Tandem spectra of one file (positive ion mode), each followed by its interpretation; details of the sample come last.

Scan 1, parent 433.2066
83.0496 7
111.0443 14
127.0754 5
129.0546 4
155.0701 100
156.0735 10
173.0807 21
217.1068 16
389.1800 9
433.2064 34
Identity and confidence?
Tentatively 1,4,7,14,17,20-hexaoxacyclohexacosane-8,13,21,26-tetrone, O=C1CCCCC(=O)OCCOCCOC(=O)CCCCC(=O)OCCOCCO1 (C20H32O10, [M+H]+). Likely class: Carboxylic acids and derivatives. Retention 606 s.
Candidates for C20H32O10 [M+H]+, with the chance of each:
1,4,7,14,17,20-hexaoxacyclohexacosane-8,13,21,26-tetrone, O=C1CCCCC(=O)OCCOCCOC(=O)CCCCC(=O)OCCOCCO1 (0.67)
other (0.33)
Peak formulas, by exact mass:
433.2064: C20H33O10+ precursor
389.1800: C18H29O9+ (loss of C2H4O)
217.1068: C10H17O5+
129.0546: C6H9O3+
127.0754: C7H11O2+
111.0443: C6H7O2+
83.0496: C5H7O+

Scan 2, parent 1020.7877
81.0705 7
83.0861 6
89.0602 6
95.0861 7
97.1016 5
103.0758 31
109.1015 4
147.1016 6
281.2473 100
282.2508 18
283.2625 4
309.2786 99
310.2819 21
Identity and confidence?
By mass alone: 95.0861 C7H11+, 89.0602 C4H9O2+, 83.0861 C6H11+, 81.0705 C6H9+. No formula scored well. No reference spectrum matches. Retention 585 s.

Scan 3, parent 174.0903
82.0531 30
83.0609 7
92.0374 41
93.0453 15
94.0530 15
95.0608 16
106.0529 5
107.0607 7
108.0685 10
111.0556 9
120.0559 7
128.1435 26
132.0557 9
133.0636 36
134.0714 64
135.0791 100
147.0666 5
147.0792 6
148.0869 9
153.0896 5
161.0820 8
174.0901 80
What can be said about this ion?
No formula scored well. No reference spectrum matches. Retention 599 s.

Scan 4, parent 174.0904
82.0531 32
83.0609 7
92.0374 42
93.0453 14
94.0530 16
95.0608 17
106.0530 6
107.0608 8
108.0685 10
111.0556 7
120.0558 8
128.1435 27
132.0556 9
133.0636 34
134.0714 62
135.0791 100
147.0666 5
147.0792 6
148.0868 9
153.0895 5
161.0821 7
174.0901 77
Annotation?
No formula scored well. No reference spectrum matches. Retention 628 s.

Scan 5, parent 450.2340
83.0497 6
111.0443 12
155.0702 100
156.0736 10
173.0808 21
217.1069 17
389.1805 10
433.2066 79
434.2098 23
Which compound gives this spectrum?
[M+NH4]+ of C20H32O10, probably 1,4,7,14,17,20-hexaoxacyclohexacosane-8,13,21,26-tetrone, O=C1CCCCC(=O)OCCOCCOC(=O)CCCCC(=O)OCCOCCO1. Likely class: Carboxylic acids and derivatives. Retention 603 s.
Candidates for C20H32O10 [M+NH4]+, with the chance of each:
1,4,7,14,17,20-hexaoxacyclohexacosane-8,13,21,26-tetrone, O=C1CCCCC(=O)OCCOCCOC(=O)CCCCC(=O)OCCOCCO1 (0.74)
other (0.26)
Peak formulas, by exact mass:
433.2066: C20H33O10+ (loss of NH3)
389.1805: C18H29O9+ (loss of C2H7NO)
217.1069: C10H17O5+
111.0443: C6H7O2+
83.0497: C5H7O+

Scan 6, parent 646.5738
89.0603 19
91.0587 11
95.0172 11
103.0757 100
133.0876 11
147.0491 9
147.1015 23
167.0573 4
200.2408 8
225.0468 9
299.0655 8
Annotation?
Tentative composition C41H76NO4+. Retention 602 s.
Peak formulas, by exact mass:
147.1015: C7H15O3+
103.0757: C5H11O2+

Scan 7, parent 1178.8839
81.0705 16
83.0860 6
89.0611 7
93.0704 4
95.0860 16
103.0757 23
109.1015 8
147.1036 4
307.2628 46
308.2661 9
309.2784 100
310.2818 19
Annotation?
By mass alone: 95.0860 C7H11+, 89.0611 C4H9O2+, 83.0860 C6H11+, 81.0705 C6H9+. No formula scored well. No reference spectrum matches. Retention 586 s.

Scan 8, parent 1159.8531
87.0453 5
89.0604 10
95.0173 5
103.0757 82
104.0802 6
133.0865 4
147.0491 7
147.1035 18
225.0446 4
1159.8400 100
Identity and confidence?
By mass alone: 89.0604 C4H9O2+, 87.0453 C4H7O2+. No formula scored well. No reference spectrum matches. Retention 629 s.

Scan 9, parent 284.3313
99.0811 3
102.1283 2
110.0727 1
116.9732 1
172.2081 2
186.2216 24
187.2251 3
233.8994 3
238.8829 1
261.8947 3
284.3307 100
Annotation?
Tentative composition C19H42N+. A better scan would help confirm this. Retention 603 s.
Peak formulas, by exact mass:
284.3307: C19H42N+ precursor
186.2216: C12H28N+ (loss of C7H14)
172.2081: C11H26N+
102.1283: C6H16N+

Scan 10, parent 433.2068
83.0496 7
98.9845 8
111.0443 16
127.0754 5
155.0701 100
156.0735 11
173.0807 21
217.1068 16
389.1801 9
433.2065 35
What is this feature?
Tentatively 1,4,7,14,17,20-hexaoxacyclohexacosane-8,13,21,26-tetrone, O=C1CCCCC(=O)OCCOCCOC(=O)CCCCC(=O)OCCOCCO1 (C20H32O10, [M+H]+). Likely class: Carboxylic acids and derivatives. Retention 583 s.
Candidates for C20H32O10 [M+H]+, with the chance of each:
1,4,7,14,17,20-hexaoxacyclohexacosane-8,13,21,26-tetrone, O=C1CCCCC(=O)OCCOCCOC(=O)CCCCC(=O)OCCOCCO1 (0.67)
other (0.33)
Peak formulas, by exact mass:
433.2065: C20H33O10+ precursor
389.1801: C18H29O9+ (loss of C2H4O)
217.1068: C10H17O5+
127.0754: C7H11O2+
111.0443: C6H7O2+
83.0496: C5H7O+

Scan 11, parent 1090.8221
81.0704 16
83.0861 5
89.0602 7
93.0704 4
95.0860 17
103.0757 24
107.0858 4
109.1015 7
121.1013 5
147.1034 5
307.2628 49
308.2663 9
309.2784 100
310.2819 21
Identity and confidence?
By mass alone: 95.0860 C7H11+, 89.0602 C4H9O2+, 83.0861 C6H11+, 81.0704 C6H9+. No formula scored well. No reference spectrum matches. Retention 593 s.

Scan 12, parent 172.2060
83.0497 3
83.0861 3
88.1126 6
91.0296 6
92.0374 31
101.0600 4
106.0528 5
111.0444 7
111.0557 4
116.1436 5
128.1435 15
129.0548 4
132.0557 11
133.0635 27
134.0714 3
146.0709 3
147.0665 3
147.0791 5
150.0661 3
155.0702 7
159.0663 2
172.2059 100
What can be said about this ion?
Tentative composition C11H26N+. This spectrum alone may not be enough to confirm it. Retention 626 s.

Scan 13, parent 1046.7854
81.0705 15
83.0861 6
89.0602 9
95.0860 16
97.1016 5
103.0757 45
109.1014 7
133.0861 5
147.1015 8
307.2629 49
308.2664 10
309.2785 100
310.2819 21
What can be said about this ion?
By mass alone: 95.0860 C7H11+, 89.0602 C4H9O2+, 83.0861 C6H11+, 81.0705 C6H9+. No formula scored well. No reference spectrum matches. Retention 598 s.

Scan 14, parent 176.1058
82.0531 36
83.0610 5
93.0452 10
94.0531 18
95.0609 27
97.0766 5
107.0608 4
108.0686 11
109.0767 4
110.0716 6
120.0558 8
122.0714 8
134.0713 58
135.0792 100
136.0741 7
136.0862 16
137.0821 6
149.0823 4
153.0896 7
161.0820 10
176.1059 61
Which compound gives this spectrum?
No formula scored well. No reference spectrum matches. Retention 586 s.

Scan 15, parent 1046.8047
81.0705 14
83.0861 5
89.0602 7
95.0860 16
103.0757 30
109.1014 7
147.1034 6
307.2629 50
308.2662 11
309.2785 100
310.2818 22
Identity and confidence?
By mass alone: 95.0860 C7H11+, 89.0602 C4H9O2+, 83.0861 C6H11+, 81.0705 C6H9+. No formula scored well. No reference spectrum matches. Retention 592 s.

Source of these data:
Species: Homo sapiens
MS platform: Q Exactive
Study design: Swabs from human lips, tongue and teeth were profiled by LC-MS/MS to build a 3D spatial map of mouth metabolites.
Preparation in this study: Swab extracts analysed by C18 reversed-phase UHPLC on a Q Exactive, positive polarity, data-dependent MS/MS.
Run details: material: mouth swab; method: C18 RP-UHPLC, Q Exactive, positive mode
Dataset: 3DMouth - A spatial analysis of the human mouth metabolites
